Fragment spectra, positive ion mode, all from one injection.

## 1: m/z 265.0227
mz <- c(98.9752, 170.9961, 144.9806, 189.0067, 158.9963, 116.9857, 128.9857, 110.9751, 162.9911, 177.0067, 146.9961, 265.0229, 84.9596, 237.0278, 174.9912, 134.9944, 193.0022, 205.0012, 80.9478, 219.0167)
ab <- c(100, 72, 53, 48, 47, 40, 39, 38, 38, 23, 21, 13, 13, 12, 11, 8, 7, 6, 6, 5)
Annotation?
Probably not a sample metabolite as such: calcium adduct ion, CaC7H13O8+. (p = 0.97). It comes off at 0.3 min.

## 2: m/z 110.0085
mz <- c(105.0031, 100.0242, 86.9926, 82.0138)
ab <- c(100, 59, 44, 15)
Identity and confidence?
Probably not a sample metabolite as such: magnesium adduct ion, MgC3H4NO2+. (p = 0.96). It comes off at 0.3 min.

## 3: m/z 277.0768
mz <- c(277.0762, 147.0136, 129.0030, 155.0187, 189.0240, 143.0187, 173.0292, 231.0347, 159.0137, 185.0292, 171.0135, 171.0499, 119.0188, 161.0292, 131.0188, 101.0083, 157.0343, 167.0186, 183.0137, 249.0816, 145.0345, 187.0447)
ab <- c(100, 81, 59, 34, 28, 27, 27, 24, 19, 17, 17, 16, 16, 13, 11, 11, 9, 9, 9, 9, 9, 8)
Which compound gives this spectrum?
Mass differences fit CO to 249.0816, C2H6O to 231.0347, C5H8O4 to 145.0345, C6H10O4 to 131.0188. It comes off at 0.4 min.

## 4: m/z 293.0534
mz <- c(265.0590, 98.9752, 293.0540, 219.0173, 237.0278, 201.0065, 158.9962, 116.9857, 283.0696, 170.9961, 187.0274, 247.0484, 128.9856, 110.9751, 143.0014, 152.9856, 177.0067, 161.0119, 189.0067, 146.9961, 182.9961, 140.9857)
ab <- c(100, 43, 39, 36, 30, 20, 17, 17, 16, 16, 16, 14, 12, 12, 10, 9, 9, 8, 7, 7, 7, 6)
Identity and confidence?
Probably not a sample metabolite as such: calcium adduct ion, CaC9H17O8+. (p = 0.96). It comes off at 0.4 min.

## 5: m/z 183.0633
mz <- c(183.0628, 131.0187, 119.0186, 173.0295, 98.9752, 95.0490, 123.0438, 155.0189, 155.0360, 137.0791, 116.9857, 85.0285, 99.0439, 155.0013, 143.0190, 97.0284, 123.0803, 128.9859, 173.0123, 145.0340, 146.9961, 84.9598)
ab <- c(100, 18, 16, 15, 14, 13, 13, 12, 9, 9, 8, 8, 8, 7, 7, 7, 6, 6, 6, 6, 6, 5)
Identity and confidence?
Small ions: 123.0803 C8H11O+, 123.0438 C7H7O2+, 99.0439 C5H7O2+, 97.0284 C5H5O2+, 95.0490 C6H7O+, 85.0285 C4H5O2+. It comes off at 0.4 min.

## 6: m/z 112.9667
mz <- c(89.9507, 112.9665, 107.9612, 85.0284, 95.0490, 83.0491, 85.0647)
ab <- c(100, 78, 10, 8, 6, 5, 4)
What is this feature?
No annotation. It comes off at 0.4 min.

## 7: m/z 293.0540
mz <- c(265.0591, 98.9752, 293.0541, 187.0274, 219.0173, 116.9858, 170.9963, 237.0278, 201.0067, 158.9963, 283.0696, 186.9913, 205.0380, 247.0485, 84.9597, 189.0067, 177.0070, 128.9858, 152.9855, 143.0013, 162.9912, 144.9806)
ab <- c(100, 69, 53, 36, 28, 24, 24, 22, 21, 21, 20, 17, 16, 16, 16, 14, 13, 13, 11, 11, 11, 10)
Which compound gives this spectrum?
Probably not a sample metabolite as such: calcium adduct ion, CaC9H17O8+. (p = 0.96). It comes off at 0.5 min.

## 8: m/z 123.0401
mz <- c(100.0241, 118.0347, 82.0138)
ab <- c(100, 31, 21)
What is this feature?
Probably not a sample metabolite as such: magnesium adduct ion, MgC4H7N2O+. (p = 0.75). It comes off at 0.5 min.

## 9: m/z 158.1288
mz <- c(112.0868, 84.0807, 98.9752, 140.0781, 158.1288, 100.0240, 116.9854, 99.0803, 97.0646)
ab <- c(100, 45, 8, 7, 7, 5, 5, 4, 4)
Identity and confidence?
Tentative composition C7H16N3O+. (p = 0.81). It comes off at 0.5 min.
Peak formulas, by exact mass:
- 84.0807 C5H10N+
- 97.0646 C6H9O+
- 99.0803 C6H11O+
- 112.0868 C5H10N3+
- 158.1288 C7H16N3O+ (precursor)

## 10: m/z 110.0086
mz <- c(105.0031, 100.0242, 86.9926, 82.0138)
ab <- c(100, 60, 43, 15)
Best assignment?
Probably not a sample metabolite as such: magnesium adduct ion, MgC3H4NO2+. (p = 0.96). It comes off at 0.5 min.

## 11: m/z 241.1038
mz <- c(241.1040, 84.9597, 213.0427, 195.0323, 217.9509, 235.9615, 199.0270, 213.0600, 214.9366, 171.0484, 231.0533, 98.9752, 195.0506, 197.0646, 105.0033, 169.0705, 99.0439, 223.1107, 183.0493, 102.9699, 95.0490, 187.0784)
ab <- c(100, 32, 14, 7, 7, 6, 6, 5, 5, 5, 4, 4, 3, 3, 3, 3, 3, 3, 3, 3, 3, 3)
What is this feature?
Small ions: 99.0439 C5H7O2+. It comes off at 0.5 min.

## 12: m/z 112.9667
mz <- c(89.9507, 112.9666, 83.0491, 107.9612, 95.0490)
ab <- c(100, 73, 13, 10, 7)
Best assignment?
No annotation. It comes off at 0.5 min.

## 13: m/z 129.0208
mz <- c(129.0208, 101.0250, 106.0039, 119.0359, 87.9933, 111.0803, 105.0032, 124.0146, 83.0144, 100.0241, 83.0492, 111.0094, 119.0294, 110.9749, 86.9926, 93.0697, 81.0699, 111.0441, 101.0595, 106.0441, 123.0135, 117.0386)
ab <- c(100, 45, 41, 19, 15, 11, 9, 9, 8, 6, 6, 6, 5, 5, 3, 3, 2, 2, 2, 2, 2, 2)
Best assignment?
Mass differences fit H2O to 111.0094, CO to 101.0250, CH2O2 to 83.0144. It comes off at 0.5 min.

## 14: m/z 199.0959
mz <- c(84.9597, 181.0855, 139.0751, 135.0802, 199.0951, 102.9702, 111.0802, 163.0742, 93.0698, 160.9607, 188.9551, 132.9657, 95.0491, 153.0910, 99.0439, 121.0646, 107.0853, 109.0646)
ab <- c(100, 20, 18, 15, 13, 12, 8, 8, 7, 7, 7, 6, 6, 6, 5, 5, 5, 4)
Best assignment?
Composition C10H15O4+; not identified further. Much of the strong signal is not assigned to this ion. It comes off at 0.6 min.

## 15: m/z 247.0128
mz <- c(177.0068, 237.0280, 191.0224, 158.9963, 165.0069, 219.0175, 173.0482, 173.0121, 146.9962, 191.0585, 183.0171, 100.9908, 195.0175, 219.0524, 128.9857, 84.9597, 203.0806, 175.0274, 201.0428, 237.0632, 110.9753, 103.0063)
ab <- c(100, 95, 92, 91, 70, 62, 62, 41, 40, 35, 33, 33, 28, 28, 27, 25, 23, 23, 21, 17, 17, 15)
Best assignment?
Likely metal adduct ion. (p = 0.63). It comes off at 0.6 min.

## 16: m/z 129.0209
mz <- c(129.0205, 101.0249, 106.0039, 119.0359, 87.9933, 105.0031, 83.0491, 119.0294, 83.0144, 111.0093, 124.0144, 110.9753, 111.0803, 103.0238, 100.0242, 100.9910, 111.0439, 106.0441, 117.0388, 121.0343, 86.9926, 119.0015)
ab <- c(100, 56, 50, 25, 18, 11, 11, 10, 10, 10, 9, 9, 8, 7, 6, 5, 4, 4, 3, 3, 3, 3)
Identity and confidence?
Mass differences fit H2O to 111.0093, CO to 101.0249, CH2O2 to 83.0144. It comes off at 0.6 min.

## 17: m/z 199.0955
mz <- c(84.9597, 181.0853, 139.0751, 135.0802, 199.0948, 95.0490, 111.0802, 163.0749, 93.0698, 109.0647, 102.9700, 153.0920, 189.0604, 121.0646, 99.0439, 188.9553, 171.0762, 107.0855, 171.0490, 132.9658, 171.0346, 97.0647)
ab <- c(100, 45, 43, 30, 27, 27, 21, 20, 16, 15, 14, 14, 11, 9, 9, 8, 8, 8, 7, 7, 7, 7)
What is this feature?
Likely formula C10H14O4 ([M+H]+, ion C10H15O4+). (p = 0.71). It comes off at 0.6 min.
Ranked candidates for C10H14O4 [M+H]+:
- 1-(2-methyl-5-oxooxolan-2-yl)pentane-1,4-dione, CC(=O)CCC(=O)C1(C)CCC(=O)O1, p=10%
- 2-[5-oxo-2-(3-oxobutyl)oxolan-2-yl]acetaldehyde, CC(=O)CCC1(CC=O)CCC(=O)O1, p=3%
- something else, p=87%
Peak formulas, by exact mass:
- 93.0698 C7H9+
- 95.0490 C6H7O+
- 97.0647 C6H9O+
- 99.0439 C5H7O2+
- 107.0855 C8H11+
- 109.0647 C7H9O+
- 111.0802 C7H11O+
- 121.0646 C8H9O+
- 135.0802 C9H11O+
- 139.0751 C8H11O2+
- 163.0749 C10H11O2+
- 181.0853 C10H13O3+
- 199.0948 C10H15O4+ (precursor)

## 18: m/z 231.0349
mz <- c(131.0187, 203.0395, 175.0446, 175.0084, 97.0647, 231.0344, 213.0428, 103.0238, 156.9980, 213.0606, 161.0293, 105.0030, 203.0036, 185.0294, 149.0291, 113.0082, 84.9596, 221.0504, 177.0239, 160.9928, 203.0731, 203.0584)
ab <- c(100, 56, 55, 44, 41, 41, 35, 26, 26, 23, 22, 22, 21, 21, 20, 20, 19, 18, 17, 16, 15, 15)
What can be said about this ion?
Mass differences fit CO to 203.0395, C2H4 to 203.0036, CH2O2 to 185.0294. It comes off at 0.7 min.

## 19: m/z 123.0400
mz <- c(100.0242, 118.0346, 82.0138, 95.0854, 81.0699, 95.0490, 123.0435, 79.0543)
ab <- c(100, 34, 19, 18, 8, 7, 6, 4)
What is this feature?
Probably not a sample metabolite as such: magnesium adduct ion, MgC4H7N2O+. (p = 0.92). It comes off at 0.7 min.

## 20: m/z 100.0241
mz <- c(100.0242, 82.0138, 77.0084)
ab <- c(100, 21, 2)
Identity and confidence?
Probably not a sample metabolite as such: magnesium adduct ion, MgC2H6NO2+. (p = 0.55). It comes off at 0.7 min.

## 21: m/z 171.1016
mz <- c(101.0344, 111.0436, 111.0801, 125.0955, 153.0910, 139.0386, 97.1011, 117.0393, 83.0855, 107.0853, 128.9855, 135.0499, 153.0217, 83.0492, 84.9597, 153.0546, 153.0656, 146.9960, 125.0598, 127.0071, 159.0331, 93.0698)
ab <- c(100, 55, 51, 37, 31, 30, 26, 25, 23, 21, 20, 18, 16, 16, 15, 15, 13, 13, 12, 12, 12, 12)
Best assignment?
Likely formula C9H14O3 ([M+H]+, ion C9H15O3+). It comes off at 0.7 min.

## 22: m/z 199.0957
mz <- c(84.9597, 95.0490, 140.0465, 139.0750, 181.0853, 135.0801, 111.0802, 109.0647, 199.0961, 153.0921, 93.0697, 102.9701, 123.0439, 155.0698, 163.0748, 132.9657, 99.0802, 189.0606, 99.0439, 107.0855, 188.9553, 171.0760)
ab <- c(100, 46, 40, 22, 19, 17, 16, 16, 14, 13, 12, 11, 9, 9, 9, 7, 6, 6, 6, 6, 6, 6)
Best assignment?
Composition C10H15O4+; not identified further. A better scan would help confirm this. (p = 0.93). It comes off at 0.7 min.
Ranked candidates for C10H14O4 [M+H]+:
- 1-(2-methyl-5-oxooxolan-2-yl)pentane-1,4-dione, CC(=O)CCC(=O)C1(C)CCC(=O)O1, p=8%
- 2-[5-oxo-2-(3-oxobutyl)oxolan-2-yl]acetaldehyde, CC(=O)CCC1(CC=O)CCC(=O)O1, p=3%
- something else, p=89%
Peak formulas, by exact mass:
- 93.0697 C7H9+
- 95.0490 C6H7O+
- 99.0439 C5H7O2+
- 99.0802 C6H11O+
- 107.0855 C8H11+
- 109.0647 C7H9O+
- 111.0802 C7H11O+
- 123.0439 C7H7O2+
- 135.0801 C9H11O+
- 139.0750 C8H11O2+
- 140.0465 C7H8O3+•
- 155.0698 C8H11O3+
- 163.0748 C10H11O2+
- 181.0853 C10H13O3+
- 199.0961 C10H15O4+ (precursor)

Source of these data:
Source given for the study: Homo sapiens
Instrument: Q Exactive
This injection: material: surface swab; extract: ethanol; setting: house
Title: Homechem LCMS data
